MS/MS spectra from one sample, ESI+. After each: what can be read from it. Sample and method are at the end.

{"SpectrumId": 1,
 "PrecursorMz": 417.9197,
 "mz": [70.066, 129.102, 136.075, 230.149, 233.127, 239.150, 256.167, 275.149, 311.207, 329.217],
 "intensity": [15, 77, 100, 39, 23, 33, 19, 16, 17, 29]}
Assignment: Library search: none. No confident formula. Low-mass fragments fit 129.102 C6H13N2O+. Observed at 3.6 min.

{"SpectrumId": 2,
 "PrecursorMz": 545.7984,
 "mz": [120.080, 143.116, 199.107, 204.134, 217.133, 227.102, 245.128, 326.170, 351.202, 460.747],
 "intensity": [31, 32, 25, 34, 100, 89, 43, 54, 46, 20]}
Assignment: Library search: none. No confident formula. Low-mass fragments fit 120.080 C8H10N+. Possible markers: 120.080 (phenylalanine immonium). Observed at 3.7 min.

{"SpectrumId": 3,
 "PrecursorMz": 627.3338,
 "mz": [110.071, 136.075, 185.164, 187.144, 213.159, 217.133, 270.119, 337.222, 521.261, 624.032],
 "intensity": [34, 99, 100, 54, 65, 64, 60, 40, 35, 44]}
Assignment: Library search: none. No confident formula. Observed at 3.7 min.

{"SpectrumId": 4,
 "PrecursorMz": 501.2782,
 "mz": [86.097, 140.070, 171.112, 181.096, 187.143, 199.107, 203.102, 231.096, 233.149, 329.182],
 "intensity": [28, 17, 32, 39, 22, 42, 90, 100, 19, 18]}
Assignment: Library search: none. No confident formula. Observed at 3.7 min.

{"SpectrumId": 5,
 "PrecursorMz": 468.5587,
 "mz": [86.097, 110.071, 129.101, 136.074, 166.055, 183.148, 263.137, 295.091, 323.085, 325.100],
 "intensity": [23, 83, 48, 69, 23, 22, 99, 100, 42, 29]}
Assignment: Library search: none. No confident formula. Low-mass fragments fit 110.071 C5H8N3+, 86.097 C5H12N+. Possible markers: 110.071 (histidine immonium), 86.097 (leucine or isoleucine immonium). Observed at 3.3 min.

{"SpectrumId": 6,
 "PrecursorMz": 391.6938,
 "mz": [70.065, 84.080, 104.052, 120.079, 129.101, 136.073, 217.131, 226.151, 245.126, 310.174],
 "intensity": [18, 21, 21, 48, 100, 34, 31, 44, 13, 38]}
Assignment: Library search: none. No confident formula. Low-mass fragments fit 84.080 C5H10N+, 70.065 C4H8N+. Possible markers: 84.080 (lysine or pipecolate immonium), 70.065 (proline immonium). Observed at 3.3 min.

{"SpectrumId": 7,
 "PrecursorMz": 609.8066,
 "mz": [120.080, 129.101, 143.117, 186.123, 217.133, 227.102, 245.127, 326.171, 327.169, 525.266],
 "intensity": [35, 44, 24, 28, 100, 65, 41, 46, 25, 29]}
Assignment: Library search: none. No confident formula. Low-mass fragments fit 120.080 C8H10N+. Possible markers: 120.080 (phenylalanine immonium). Observed at 3.7 min.

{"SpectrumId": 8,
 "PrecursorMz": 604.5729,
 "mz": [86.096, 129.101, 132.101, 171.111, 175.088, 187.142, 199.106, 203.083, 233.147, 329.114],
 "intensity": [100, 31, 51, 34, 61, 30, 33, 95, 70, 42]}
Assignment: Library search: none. No confident formula. Low-mass fragments fit 86.096 C5H12N+. Possible markers: 86.096 (leucine or isoleucine immonium). Observed at 3.3 min.

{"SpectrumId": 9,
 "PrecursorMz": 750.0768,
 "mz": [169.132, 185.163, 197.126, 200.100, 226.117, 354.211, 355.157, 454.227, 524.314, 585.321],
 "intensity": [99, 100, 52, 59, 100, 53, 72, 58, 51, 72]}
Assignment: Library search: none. No confident formula. Observed at 3.5 min.

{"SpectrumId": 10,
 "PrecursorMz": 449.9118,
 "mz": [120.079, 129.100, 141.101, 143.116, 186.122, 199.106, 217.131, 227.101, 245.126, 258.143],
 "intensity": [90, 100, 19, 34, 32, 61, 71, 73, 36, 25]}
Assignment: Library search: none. No confident formula. Observed at 3.5 min.

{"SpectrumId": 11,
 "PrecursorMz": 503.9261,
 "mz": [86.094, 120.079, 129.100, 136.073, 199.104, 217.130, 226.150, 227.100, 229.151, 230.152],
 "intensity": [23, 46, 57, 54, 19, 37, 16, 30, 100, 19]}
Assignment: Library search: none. No confident formula. Observed at 3.5 min.

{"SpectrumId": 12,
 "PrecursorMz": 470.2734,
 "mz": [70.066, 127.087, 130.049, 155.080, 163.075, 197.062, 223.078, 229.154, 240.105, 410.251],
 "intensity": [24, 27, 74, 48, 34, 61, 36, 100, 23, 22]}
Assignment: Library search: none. No confident formula. Neutral losses: C2H4O2 to 410.251. Low-mass fragments fit 130.049 C5H8NO3+, 127.087 C6H11N2O+. Observed at 3.6 min.

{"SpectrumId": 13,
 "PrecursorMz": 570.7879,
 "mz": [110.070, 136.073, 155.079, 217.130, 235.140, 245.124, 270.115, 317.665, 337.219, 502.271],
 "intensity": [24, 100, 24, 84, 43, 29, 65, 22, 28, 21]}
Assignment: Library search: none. No confident formula. Observed at 3.5 min.

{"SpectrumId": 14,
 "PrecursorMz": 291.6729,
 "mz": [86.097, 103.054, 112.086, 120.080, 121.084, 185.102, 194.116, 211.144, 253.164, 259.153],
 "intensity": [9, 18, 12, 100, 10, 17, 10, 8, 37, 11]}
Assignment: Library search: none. No confident formula. Low-mass fragments fit 86.097 C5H12N+. Observed at 3.6 min.

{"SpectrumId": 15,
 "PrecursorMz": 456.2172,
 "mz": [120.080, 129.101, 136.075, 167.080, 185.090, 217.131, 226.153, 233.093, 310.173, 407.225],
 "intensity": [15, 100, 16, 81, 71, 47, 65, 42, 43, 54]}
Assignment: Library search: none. No confident formula. Low-mass fragments fit 120.080 C8H10N+. Possible markers: 120.080 (phenylalanine immonium). Observed at 3.3 min.

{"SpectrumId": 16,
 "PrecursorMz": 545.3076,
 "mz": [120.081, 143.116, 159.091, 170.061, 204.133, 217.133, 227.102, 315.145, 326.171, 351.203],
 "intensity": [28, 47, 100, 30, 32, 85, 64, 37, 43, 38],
 "assignment": ["C8H10N+", "", "C10H11N2+", "", "C8H18N3O3+", "C13H17N2O+", "C10H15N2O4+", "C16H19N4O3+", "C15H24N3O5+", "C17H27N4O4+"]}
Assignment: C27H41N6O6+; most likely C27H40N6O6 as [M+H]+. No structure assigned. This scan alone may not settle the call. Observed at 3.7 min.
Candidates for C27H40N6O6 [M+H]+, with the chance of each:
CC(C)CC(NC(=O)C(NC(=O)C(CCC(N)=O)NC(=O)C(N)Cc1c[nH]c2ccccc12)C(C)C)C(=O)O (in silico) (10%)
CCC(C)C(NC(=O)C(NC(=O)C(CCC(N)=O)NC(=O)C(N)Cc1c[nH]c2ccccc12)C(C)C)C(=O)O (in silico) (5%)
other (85%)

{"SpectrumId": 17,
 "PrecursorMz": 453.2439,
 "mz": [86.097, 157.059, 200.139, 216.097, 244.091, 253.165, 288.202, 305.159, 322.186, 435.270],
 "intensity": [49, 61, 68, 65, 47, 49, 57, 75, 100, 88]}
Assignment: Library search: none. No confident formula. Low-mass fragments fit 86.097 C5H12N+. Possible markers: 86.097 (leucine or isoleucine immonium). Observed at 3.5 min.

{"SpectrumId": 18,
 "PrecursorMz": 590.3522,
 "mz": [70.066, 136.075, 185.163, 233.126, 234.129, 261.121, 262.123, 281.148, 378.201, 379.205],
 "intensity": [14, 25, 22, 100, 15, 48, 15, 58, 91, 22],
 "assignment": ["", "C8H10NO+", "", "", "", "", "", "", "C19H28N3O5+", ""]}
Assignment: C30H48N5O7+; most likely C30H47N5O7 as [M+H]+. No structure assigned. Class: Polypeptides. Observed at 3.5 min.

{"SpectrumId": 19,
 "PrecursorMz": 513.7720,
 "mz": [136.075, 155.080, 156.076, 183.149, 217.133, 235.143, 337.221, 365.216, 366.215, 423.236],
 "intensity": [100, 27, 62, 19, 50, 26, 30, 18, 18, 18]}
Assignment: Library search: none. No confident formula. Low-mass fragments fit 156.076 C6H10N3O2+. Observed at 3.5 min.

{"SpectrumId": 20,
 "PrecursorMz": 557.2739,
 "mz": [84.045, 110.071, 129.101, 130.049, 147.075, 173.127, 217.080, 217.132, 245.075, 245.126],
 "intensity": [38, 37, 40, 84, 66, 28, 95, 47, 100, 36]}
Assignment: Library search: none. No confident formula. Low-mass fragments fit 147.075 C5H11N2O3+, 130.049 C5H8NO3+, 110.071 C5H8N3+, 84.045 C4H6NO+. Possible markers: 110.071 (histidine immonium), 84.045 (glutamate or glutamine fragment). Observed at 3.2 min.

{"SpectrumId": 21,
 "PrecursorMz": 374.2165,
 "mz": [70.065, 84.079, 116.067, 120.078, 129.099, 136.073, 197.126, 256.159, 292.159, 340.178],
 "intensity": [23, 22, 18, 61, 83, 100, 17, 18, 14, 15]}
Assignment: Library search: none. No confident formula. Low-mass fragments fit 70.065 C4H8N+. Possible markers: 70.065 (proline immonium). Observed at 3.2 min.

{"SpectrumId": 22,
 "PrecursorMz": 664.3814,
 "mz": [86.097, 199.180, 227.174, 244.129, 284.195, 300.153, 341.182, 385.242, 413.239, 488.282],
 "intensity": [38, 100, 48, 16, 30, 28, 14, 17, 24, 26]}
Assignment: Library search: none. No confident formula. Low-mass fragments fit 86.097 C5H12N+. Possible markers: 86.097 (leucine or isoleucine immonium). Observed at 3.6 min.

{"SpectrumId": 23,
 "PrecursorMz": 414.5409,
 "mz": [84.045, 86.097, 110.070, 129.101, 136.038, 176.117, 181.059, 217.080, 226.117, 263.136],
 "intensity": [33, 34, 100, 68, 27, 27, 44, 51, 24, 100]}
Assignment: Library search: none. No confident formula. Low-mass fragments fit 110.070 C5H8N3+, 86.097 C5H12N+, 84.045 C4H6NO+. Possible markers: 110.070 (histidine immonium), 86.097 (leucine or isoleucine immonium), 84.045 (glutamate or glutamine fragment). Observed at 3.3 min.

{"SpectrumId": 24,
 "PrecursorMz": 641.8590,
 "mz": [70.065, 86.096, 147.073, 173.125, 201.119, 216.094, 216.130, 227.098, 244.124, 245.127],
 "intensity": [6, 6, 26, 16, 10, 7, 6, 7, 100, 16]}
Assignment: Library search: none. No confident formula. Low-mass fragments fit 86.096 C5H12N+, 70.065 C4H8N+. Observed at 3.2 min.

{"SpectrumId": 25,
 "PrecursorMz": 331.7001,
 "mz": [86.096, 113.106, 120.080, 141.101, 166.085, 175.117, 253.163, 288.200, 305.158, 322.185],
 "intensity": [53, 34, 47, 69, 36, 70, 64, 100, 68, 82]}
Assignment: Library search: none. No confident formula. Low-mass fragments fit 86.096 C5H12N+. Possible markers: 86.096 (leucine or isoleucine immonium). Observed at 3.5 min.

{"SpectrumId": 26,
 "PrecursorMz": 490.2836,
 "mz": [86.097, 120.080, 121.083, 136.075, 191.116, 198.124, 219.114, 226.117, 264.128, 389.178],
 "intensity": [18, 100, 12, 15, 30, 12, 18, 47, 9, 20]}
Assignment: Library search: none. No confident formula. Low-mass fragments fit 120.080 C8H10N+. Possible markers: 120.080 (phenylalanine immonium). Observed at 3.7 min.

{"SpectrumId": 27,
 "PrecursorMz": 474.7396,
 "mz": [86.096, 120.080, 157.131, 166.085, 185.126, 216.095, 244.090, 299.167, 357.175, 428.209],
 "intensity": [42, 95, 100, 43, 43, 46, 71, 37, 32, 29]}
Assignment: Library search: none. No confident formula. Low-mass fragments fit 86.096 C5H12N+. Possible markers: 86.096 (leucine or isoleucine immonium). Observed at 3.4 min.

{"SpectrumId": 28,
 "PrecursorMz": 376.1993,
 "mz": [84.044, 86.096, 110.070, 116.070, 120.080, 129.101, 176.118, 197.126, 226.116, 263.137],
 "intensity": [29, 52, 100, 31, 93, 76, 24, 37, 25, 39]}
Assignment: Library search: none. No confident formula. Low-mass fragments fit 120.080 C8H10N+, 116.070 C5H10NO2+, 110.070 C5H8N3+, 86.096 C5H12N+, 84.044 C4H6NO+. Possible markers: 120.080 (phenylalanine immonium), 110.070 (histidine immonium), 86.096 (leucine or isoleucine immonium). Observed at 3.2 min.

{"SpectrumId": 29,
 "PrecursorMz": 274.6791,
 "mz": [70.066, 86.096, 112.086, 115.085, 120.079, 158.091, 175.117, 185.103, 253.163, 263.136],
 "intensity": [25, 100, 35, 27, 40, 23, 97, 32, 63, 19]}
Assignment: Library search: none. No confident formula. Low-mass fragments fit 70.066 C4H8N+. Possible markers: 70.066 (proline immonium). Observed at 3.3 min.

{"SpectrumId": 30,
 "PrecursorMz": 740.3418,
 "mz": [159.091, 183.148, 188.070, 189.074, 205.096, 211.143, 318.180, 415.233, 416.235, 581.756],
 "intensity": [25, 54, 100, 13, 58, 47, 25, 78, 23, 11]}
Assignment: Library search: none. No confident formula. Low-mass fragments fit 159.091 C10H11N2+. Possible markers: 159.091 (tryptophan immonium). Observed at 3.6 min.

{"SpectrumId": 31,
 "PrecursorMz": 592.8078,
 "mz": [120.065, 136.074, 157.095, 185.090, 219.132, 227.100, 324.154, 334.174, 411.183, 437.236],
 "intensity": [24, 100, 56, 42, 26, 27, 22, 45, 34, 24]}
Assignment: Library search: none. No confident formula. Low-mass fragments fit 120.065 C4H10NO3+. Observed at 3.2 min.

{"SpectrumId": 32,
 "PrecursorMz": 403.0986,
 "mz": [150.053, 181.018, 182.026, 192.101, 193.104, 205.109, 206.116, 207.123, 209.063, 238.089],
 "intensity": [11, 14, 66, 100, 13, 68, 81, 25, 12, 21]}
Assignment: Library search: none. Candidate ion formulas, none certain: C16H23N2O6S2+ (100% of fragment height); C19H20ClN4O2S+ (95% of fragment height). Observed at 3.6 min.

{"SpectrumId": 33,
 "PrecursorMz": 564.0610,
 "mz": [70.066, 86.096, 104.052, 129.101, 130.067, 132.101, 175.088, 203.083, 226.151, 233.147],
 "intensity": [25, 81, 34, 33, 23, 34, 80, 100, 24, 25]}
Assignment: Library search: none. No confident formula. Low-mass fragments fit 86.096 C5H12N+. Possible markers: 86.096 (leucine or isoleucine immonium). Observed at 3.4 min.

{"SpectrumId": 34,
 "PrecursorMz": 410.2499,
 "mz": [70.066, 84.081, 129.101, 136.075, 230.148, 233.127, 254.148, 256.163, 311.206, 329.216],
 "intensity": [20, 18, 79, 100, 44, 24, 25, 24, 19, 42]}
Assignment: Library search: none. No confident formula. Low-mass fragments fit 84.081 C5H10N+, 70.066 C4H8N+. Possible markers: 84.081 (lysine or pipecolate immonium), 70.066 (proline immonium). Observed at 3.3 min.

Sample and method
Sample origin: Mus musculus
Acquired on: impact
Sample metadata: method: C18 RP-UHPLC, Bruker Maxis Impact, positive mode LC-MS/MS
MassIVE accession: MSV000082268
